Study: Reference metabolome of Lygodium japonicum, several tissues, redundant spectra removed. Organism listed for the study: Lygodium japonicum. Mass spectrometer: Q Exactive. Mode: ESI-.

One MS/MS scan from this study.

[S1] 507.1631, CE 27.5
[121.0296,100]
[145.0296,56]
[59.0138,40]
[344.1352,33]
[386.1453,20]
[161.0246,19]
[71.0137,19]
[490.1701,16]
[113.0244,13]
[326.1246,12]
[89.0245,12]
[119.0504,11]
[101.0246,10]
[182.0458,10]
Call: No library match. Ranked ion formulas (unconfirmed): C24H31N2O6S2- 0.22; C23H27N2O11- 0.09. By mass alone: 113.0244 C5H5O3-, 101.0246 C4H5O3-, 89.0245 C3H5O3-, 71.0137 C3H3O2-, 59.0138 C2H3O2-.
